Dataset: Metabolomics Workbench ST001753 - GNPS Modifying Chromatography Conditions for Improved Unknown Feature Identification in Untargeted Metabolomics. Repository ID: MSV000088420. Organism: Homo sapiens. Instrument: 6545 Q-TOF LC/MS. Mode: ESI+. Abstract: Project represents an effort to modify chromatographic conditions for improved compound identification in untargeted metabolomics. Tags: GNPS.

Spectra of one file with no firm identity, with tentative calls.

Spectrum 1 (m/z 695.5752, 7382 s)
43.0546 5 C3H7+, 46.0665 9, 327.2281 119, 328.2325 13, 369.3514 9, 695.5724 999 C47H76NaO2+ precursor
Annotation: Probably CE 20:4, C47H76O2, as [M+Na]+. This scan alone may not settle the call. (p = 0.76)

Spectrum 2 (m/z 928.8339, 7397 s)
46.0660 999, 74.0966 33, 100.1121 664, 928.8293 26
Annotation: Best ion formula, uncertain: C59H110NO6+. (p = 0.81)

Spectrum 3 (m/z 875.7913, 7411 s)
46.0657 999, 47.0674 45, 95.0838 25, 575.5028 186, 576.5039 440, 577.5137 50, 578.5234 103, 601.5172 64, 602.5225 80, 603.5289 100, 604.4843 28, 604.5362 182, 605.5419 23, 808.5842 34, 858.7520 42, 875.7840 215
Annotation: Composition C55H104NO6+; not identified further. What was isolated is the M+1 isotope of that ion. (p = 0.97)

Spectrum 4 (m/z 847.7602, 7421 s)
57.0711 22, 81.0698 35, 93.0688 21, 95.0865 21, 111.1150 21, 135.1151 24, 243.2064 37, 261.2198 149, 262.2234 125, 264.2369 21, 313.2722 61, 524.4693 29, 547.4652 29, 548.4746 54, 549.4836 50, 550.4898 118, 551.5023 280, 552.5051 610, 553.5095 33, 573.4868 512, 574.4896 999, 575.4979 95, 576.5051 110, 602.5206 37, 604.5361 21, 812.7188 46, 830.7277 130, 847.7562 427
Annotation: Best ion formula, uncertain: C53H100NO6+.

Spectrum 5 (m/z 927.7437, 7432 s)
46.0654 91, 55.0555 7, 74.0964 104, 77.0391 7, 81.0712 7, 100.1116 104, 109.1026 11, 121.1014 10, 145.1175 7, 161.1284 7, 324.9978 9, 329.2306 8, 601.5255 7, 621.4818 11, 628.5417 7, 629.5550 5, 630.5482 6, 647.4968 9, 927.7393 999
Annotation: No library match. Formula: undetermined. Fragments with one fitting formula: 121.1014 C9H13+, 100.1116 C6H14N+, 81.0712 C6H9+, 77.0391 C6H5+, 74.0964 C4H12N+, 55.0555 C4H7+, 46.0654 C2H8N+.

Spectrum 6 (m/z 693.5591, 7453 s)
81.0709 6 C6H9+, 149.1325 6, 325.2123 157 C20H30NaO2+, 326.2133 9, 369.3484 6, 693.5575 999 C47H74NaO2+ precursor
Annotation: A weak lead: CE 20:5, C47H74O2, [M+Na]+. (p = 0.69)

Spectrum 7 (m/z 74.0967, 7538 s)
44.0503 362 C2H6N+, 46.0656 999 C2H8N+, 74.0963 178 C4H12N+ precursor
Annotation: Composition C4H12N+; not identified further. (p = 1.00)

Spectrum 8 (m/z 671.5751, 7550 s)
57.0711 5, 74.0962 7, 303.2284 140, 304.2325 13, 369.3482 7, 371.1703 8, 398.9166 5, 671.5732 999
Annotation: A weak lead: CE 18:2, C45H76O2, [M+Na]+. (p = 0.68)
